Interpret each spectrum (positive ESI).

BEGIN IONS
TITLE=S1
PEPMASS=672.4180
89.0603 100 C4H9O2+
113.0601 79 C6H9O2+
241.1434 51 C13H21O4+
91.0581 41
133.0861 40
197.1171 37 C11H17O3+
239.1274 29 C13H19O4+
179.1066 28 C11H15O2+
87.0448 21 C4H7O2+
151.1118 17 C10H15O+
END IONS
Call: Tentative composition C31H62NO14+. (p = 0.61). Elutes at 4.3 min.

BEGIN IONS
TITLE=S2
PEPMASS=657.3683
113.0601 100 C6H9O2+
89.0603 71 C4H9O2+
657.3646 56 C28H58NaO15+ (precursor)
133.0860 25
87.0447 16 C4H7O2+
59.0499 13 C3H7O+
98.9846 11
225.1119 10
241.1437 10
73.0290 9 C3H5O2+
END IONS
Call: Tentatively HO-PEG14-OH, OCCOCCOCCOCCOCCOCCOCCOCCOCCOCCOCCOCCOCCOCCO (C28H58O15, [M+Na]+). Another ion of the same compound would help confirm this. (p = 0.58). Elutes at 4.3 min.

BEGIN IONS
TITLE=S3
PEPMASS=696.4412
89.0603 100 C4H9O2+ (*CCOCCO)
113.0601 45 C6H9O2+
133.0861 36
87.0447 18 C4H7O2+
197.1175 13 C11H17O3+
241.1434 12 C13H21O4+
239.1278 10 C13H19O4+
179.1066 9 C11H15O2+
175.0755 9 C11H11O2+
151.1117 7 C10H15O+
END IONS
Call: [M+NH4]+ of C30H62O16, probably HO-PEG15-OH, OCCOCCOCCOCCOCCOCCOCCOCCOCCOCCOCCOCCOCCOCCOCCO. (p = 0.80). Elutes at 4.4 min.
Structure candidates for C30H62O16 [M+NH4]+, most likely first: HO-PEG15-OH, OCCOCCOCCOCCOCCOCCOCCOCCOCCOCCOCCOCCOCCOCCOCCO (80%) | something else (20%)

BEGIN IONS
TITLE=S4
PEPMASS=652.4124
89.0603 100 C4H9O2+
133.0861 33
87.0447 15 C4H7O2+
113.0601 15 C6H9O2+
90.0636 5
175.0755 5 C11H11O2+
197.1172 4 C11H17O3+
241.1432 4 C13H21O4+
177.1123 3
239.1276 3
END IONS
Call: Tentatively HO-PEG14-OH, OCCOCCOCCOCCOCCOCCOCCOCCOCCOCCOCCOCCOCCOCCO (C28H58O15, [M+NH4]+). (p = 0.62). Elutes at 4.4 min.
Structure candidates for C28H58O15 [M+NH4]+, most likely first: HO-PEG14-OH, OCCOCCOCCOCCOCCOCCOCCOCCOCCOCCOCCOCCOCCOCCO (62%) | something else (38%)

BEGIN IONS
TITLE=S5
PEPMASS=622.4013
89.0603 100 C4H9O2+
133.0860 41
59.0500 40 C3H7O+
103.0758 37 C5H11O2+
87.0447 20 C4H7O2+
113.0600 11 C6H9O2+
103.0394 10 C4H7O3+
73.0291 10 C3H5O2+
83.0497 8 C5H7O+
74.0971 6
END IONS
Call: Tentatively COCCOCCOCCOCCOCCOCCOCCOCCOCCOCCOCCOCCOCCO (C27H56O14, [M+NH4]+). Likely class: Organooxygen compounds. (p = 0.62). Elutes at 4.4 min.
Structure candidates for C27H56O14 [M+NH4]+, most likely first: COCCOCCOCCOCCOCCOCCOCCOCCOCCOCCOCCOCCOCCO (62%) | something else (38%)

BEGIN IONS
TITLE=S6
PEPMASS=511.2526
89.0603 100 C4H9O2+
113.0600 50 C6H9O2+
133.0860 38
511.2523 31 C21H44KO11+ (precursor)
509.2561 30
73.0291 21 C3H5O2+
87.0446 20 C4H7O2+
122.0814 15
99.0446 14 C5H7O2+
105.0340 14 C7H5O+
END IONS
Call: Likely formula C21H44O11 ([M+K]+, ion C21H44KO11+). Another ion of the same compound would help confirm this. (p = 0.77). Elutes at 4.4 min.

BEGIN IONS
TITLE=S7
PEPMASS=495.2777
495.2773 100 C21H44NaO11+ (precursor)
89.0603 13 C4H9O2+
113.0601 10 C6H9O2+
197.1174 6
241.1430 5
239.1274 4
133.0861 4
241.1080 3
73.0294 3 C3H5O2+
179.1068 2
END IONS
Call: Likely formula C21H44O11 ([M+Na]+, ion C21H44NaO11+). Another ion of the same compound would help confirm this. (p = 0.87). Elutes at 4.4 min.

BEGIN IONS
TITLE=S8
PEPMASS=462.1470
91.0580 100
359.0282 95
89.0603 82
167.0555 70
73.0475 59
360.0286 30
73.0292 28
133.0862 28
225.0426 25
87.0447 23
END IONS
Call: Reads as siloxane background ion. (p = 0.95). Elutes at 4.4 min.

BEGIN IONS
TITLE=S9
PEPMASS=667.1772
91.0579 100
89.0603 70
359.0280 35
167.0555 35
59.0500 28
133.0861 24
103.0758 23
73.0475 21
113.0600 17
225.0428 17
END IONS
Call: Reads as siloxane background ion. This scan alone may not settle the call. (p = 0.93). Elutes at 4.4 min.

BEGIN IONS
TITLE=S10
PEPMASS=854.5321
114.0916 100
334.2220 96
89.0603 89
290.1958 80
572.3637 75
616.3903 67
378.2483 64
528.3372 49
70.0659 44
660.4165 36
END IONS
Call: Low-mass fragments fit 89.0603 C4H9O2+, 70.0659 C4H8N+. Possible markers: 89.0603 (polyethylene glycol unit), 70.0659 (proline immonium). Elutes at 4.4 min.

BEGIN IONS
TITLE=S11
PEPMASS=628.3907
89.0603 100 C4H9O2+
113.0600 74 C6H9O2+
241.1433 52 C13H21O4+
197.1170 43 C11H17O3+
133.0860 41
239.1275 29 C13H19O4+
179.1068 27 C11H15O2+
87.0446 21 C4H7O2+
243.1230 16 C12H19O5+
241.1066 16 C12H17O5+
END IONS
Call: Tentative composition C29H58NO13+. (p = 0.59). Elutes at 4.4 min.

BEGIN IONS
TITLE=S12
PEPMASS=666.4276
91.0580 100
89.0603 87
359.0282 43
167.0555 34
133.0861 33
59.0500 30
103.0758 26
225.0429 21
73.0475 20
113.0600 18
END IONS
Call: Low-mass fragments fit 89.0603 C4H9O2+, 59.0500 C3H7O+. Possible markers: 89.0603 (polyethylene glycol unit). Elutes at 4.4 min.

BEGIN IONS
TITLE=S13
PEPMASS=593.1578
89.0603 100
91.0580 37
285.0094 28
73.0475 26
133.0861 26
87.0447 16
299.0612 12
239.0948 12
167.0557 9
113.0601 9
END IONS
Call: Low-mass fragments fit 89.0603 C4H9O2+, 87.0447 C4H7O2+. Possible markers: 89.0603 (polyethylene glycol unit). Elutes at 4.4 min.

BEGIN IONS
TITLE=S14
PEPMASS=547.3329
89.0603 100 C4H9O2+ (*CCOCCO)
133.0860 25
87.0446 11 C4H7O2+
90.0636 5
134.0899 2
END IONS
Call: [M+H]+ of C24H50O13, probably dodecaethylene glycol, OCCOCCOCCOCCOCCOCCOCCOCCOCCOCCOCCOCCO. (p = 0.84). Elutes at 4.4 min.
Structure candidates for C24H50O13 [M+H]+, most likely first: dodecaethylene glycol, OCCOCCOCCOCCOCCOCCOCCOCCOCCOCCOCCOCCO (84%) | something else (16%)

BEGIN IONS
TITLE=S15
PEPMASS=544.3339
113.0600 100 C6H9O2+
89.0603 41 C4H9O2+
133.0860 15
87.0446 8 C4H7O2+
114.0633 7
73.0291 6 C3H5O2+
129.0548 6 C6H9O3+
69.0342 5 C4H5O+
157.0495 2
END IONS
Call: [M+NH4]+ of C24H46O12; a weak lead is C=C(C)C(=O)OCCOCCOCCOCCOCCOCCOCCOCCOCCOCCO or something close to it. (p = 0.50). Elutes at 4.4 min.
Structure candidates for C24H46O12 [M+NH4]+, most likely first: C=C(C)C(=O)OCCOCCOCCOCCOCCOCCOCCOCCOCCOCCO (41%) | C#COCCOCCOCCOCCOCCOCCOCCOCCOCCOCCOCCO (7%) | something else (52%)

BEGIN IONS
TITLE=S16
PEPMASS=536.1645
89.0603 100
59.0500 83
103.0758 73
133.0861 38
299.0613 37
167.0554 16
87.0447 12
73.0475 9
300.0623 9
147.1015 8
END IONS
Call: Reads as siloxane background ion. This scan alone may not settle the call. (p = 0.93). Elutes at 4.4 min.

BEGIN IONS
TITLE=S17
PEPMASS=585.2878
89.0603 100 C4H9O2+ (*CCOCCO)
585.2873 80 C24H50KO13+ (precursor)
113.0601 56 C6H9O2+
241.1432 40 C13H21O4+
583.3139 38
197.1176 31 C11H17O3+
133.0860 29
243.1229 20 C12H19O5+
87.0446 18 C4H7O2+
173.0592 17
END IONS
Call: [M+K]+ of C24H50O13, probably dodecaethylene glycol, OCCOCCOCCOCCOCCOCCOCCOCCOCCOCCOCCOCCO. Another ion of the same compound would help confirm this. (p = 0.73). Elutes at 4.4 min.

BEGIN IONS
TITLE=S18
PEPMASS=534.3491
89.0603 100 C4H9O2+
59.0500 77 C3H7O+
103.0758 68 C5H11O2+ (*CCOCCOC)
133.0861 34
299.0616 20
87.0447 13 C4H7O2+
147.1016 9 C7H15O3+ (*CCOCCOCCOC)
167.0555 8 C5H11O6+
90.0637 5
113.0597 5 C6H9O2+
END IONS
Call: [M+NH4]+ of C23H48O12, probably COCCOCCOCCOCCOCCOCCOCCOCCOCCOCCOCCO. (p = 0.71). Elutes at 4.4 min.
Structure candidates for C23H48O12 [M+NH4]+, most likely first: COCCOCCOCCOCCOCCOCCOCCOCCOCCOCCOCCO (71%) | something else (29%)

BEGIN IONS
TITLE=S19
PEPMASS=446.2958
89.0603 100 C4H9O2+
103.0758 77 C5H11O2+
59.0500 77 C3H7O+
133.0859 37
73.0475 34
91.0579 30
113.0600 16 C6H9O2+
167.0552 16 C5H11O6+
359.0277 15
147.1017 12 C7H15O3+
END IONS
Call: Tentatively nonaethylene glycol monomethyl ether, COCCOCCOCCOCCOCCOCCOCCOCCOCCO (C19H40O10, [M+NH4]+). Likely class: Organooxygen compounds. (p = 0.62). Elutes at 4.4 min.
Structure candidates for C19H40O10 [M+NH4]+, most likely first: nonaethylene glycol monomethyl ether, COCCOCCOCCOCCOCCOCCOCCOCCOCCO (62%) | something else (38%)

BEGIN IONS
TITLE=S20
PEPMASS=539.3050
539.3036 100 C23H48NaO12+ (precursor)
89.0603 57 C4H9O2+
113.0600 48 C6H9O2+
299.0613 45
167.0556 36 C5H11O6+
300.0619 35
197.1172 34
241.1436 34
91.0579 31
301.0590 29
END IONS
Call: Tentatively COCCOCCOCCOCCOCCOCCOCCOCCOCCOCCOCCO (C23H48O12, [M+Na]+). Another ion of the same compound would help confirm this. (p = 0.67). Elutes at 4.5 min.

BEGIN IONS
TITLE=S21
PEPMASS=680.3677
89.0602 100 C4H9O2+
113.0600 72 C6H9O2+
133.0860 34
87.0446 18 C4H7O2+
73.0291 13 C3H5O2+
241.1435 11
173.0595 9
105.0339 9 C7H5O+
141.0547 8 C7H9O3+
151.1118 7 C10H15O+
END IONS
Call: Tentative composition C31H50N7O10+. The call may need more than this one scan. (p = 0.65). Elutes at 4.5 min.

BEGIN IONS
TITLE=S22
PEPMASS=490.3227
89.0602 100 C4H9O2+
59.0499 87 C3H7O+
103.0757 86 C5H11O2+ (*CCOCCOC)
133.0860 36
147.1013 10 C7H15O3+ (*CCOCCOCCOC)
87.0446 9 C4H7O2+
90.0636 5
73.0654 4 C4H9O+
104.0790 4
177.1117 4
END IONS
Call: [M+NH4]+ of C21H44O11, probably COCCOCCOCCOCCOCCOCCOCCOCCOCCOCCO. (p = 0.73). Elutes at 4.5 min.
Structure candidates for C21H44O11 [M+NH4]+, most likely first: COCCOCCOCCOCCOCCOCCOCCOCCOCCOCCO (73%) | something else (27%)

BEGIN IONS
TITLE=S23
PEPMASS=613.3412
613.3398 100 C26H54NaO14+ (precursor)
113.0600 61 C6H9O2+
91.0579 38
89.0603 38 C4H9O2+ (*CCOCCO)
285.0092 14
133.0860 12
239.0946 9 C12H15O5+
167.0555 8 C5H11O6+
299.0615 8
73.0475 7
END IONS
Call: [M+Na]+ of C26H54O14, probably HO-PEG13-OH, OCCOCCOCCOCCOCCOCCOCCOCCOCCOCCOCCOCCOCCO. Likely class: Organooxygen compounds. Another ion of the same compound would help confirm this. (p = 0.89). Elutes at 4.5 min.

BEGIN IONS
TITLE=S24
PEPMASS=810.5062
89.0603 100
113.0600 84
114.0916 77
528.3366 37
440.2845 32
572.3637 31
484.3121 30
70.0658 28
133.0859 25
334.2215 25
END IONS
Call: Low-mass fragments fit 89.0603 C4H9O2+, 70.0658 C4H8N+. Possible markers: 89.0603 (polyethylene glycol unit), 70.0658 (proline immonium). Elutes at 4.5 min.

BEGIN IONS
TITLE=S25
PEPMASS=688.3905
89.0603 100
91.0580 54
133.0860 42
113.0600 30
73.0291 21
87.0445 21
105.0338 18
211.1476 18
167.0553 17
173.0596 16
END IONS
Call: Low-mass fragments fit 89.0603 C4H9O2+, 87.0445 C4H7O2+, 73.0291 C3H5O2+. Possible markers: 89.0603 (polyethylene glycol unit). Elutes at 4.5 min.

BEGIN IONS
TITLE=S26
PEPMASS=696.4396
89.0603 100 C4H9O2+ (*CCOCCO)
133.0860 34
113.0600 32 C6H9O2+
87.0446 16 C4H7O2+
241.1433 9 C13H21O4+
197.1171 9 C11H17O3+
175.0752 7 C11H11O2+
239.1275 7 C13H19O4+
179.1065 6 C11H15O2+
105.0339 6 C7H5O+
END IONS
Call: [M+NH4]+ of C30H62O16, probably HO-PEG15-OH, OCCOCCOCCOCCOCCOCCOCCOCCOCCOCCOCCOCCOCCOCCOCCO. (p = 0.70). Elutes at 4.5 min.
Structure candidates for C30H62O16 [M+NH4]+, most likely first: HO-PEG15-OH, OCCOCCOCCOCCOCCOCCOCCOCCOCCOCCOCCOCCOCCOCCOCCO (70%) | something else (30%)

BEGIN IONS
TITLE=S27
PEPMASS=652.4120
89.0603 100 C4H9O2+
133.0860 36
87.0446 15 C4H7O2+
113.0599 9 C6H9O2+
90.0635 4
175.0755 4
73.0291 3
134.0893 3
177.1118 3
239.1270 3
END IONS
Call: Tentatively HO-PEG14-OH, OCCOCCOCCOCCOCCOCCOCCOCCOCCOCCOCCOCCOCCOCCO (C28H58O15, [M+NH4]+). (p = 0.62). Elutes at 4.5 min.
Structure candidates for C28H58O15 [M+NH4]+, most likely first: HO-PEG14-OH, OCCOCCOCCOCCOCCOCCOCCOCCOCCOCCOCCOCCOCCOCCO (62%) | something else (38%)

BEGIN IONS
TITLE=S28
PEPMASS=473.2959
89.0603 100 C4H9O2+
59.0499 89 C3H7O+
103.0758 70 C5H11O2+
87.0446 30 C4H7O2+
133.0860 29
113.0601 5 C6H9O2+
131.0703 5 C6H11O3+
90.0636 4
147.1018 4 C7H15O3+
73.0655 4
END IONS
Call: Tentatively COCCOCCOCCOCCOCCOCCOCCOCCOCCOCCO (C21H44O11, [M+H]+). (p = 0.53). Elutes at 4.5 min.
Structure candidates for C21H44O11 [M+H]+, most likely first: COCCOCCOCCOCCOCCOCCOCCOCCOCCOCCO (53%) | something else (47%)

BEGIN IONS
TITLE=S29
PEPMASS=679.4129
89.0603 100 C4H9O2+
113.0600 75 C6H9O2+
133.0860 34
87.0447 20 C4H7O2+
73.0291 15 C3H5O2+
141.0546 10 C7H9O3+
169.0496 9 C8H9O4+
114.0635 9
173.0597 8
241.1434 8 C13H21O4+
END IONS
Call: Tentatively HO-PEG15-OH, OCCOCCOCCOCCOCCOCCOCCOCCOCCOCCOCCOCCOCCOCCOCCO (C30H62O16, [M+H]+). Another ion of the same compound would help confirm this. (p = 0.51). Elutes at 4.5 min.

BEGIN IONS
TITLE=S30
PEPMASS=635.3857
89.0603 100 C4H9O2+
113.0600 41 C6H9O2+
133.0860 33
87.0447 18 C4H7O2+
73.0292 9 C3H5O2+
103.0393 7 C4H7O3+
114.0635 6
90.0635 5
173.0591 4
83.0498 4
END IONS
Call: Tentative composition C28H59O15+. Another ion of the same compound would help confirm this. (p = 0.77). Elutes at 4.6 min.

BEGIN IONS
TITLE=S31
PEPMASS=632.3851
113.0600 100 C6H9O2+
89.0603 45 C4H9O2+
133.0860 15
87.0446 9 C4H7O2+
69.0342 7 C4H5O+
114.0633 6
73.0291 5 C3H5O2+
105.0338 4
175.0753 3
173.0594 2
END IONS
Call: Likely formula C28H54O14 ([M+NH4]+, ion C28H58NO14+). (p = 0.80). Elutes at 4.6 min.
Structure candidates for C28H54O14 [M+NH4]+, most likely first: C=C(C)C(=O)OCCOCCOCCOCCOCCOCCOCCOCCOCCOCCOCCOCCO (59%) | something else (41%)

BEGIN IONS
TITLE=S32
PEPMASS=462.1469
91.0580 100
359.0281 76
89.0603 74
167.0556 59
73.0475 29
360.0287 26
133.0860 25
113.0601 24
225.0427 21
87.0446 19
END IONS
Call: Reads as siloxane background ion. (p = 0.95). Elutes at 4.6 min.

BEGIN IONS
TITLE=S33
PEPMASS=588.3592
113.0600 100 C6H9O2+
89.0603 46 C4H9O2+
133.0859 16
87.0446 9 C4H7O2+
114.0633 7
73.0292 6 C3H5O2+
69.0342 5 C4H5O+
129.0548 5 C6H9O3+
175.0750 4
105.0339 3
END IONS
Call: Likely formula C26H50O13 ([M+NH4]+, ion C26H54NO13+). (p = 0.81). Elutes at 4.6 min.
Structure candidates for C26H50O13 [M+NH4]+, most likely first: C=C(C)C(=O)OCCOCCOCCOCCOCCOCCOCCOCCOCCOCCOCCO (60%) | something else (40%)

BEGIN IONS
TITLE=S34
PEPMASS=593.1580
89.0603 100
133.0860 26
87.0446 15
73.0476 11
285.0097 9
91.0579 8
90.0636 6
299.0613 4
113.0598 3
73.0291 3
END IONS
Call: Low-mass fragments fit 89.0603 C4H9O2+, 87.0446 C4H7O2+. Possible markers: 89.0603 (polyethylene glycol unit). Elutes at 4.6 min.

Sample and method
Organism or sample type: Theonella swinhoei
MS platform: Q Exactive
This injection: strain: yellow chemotype
Project: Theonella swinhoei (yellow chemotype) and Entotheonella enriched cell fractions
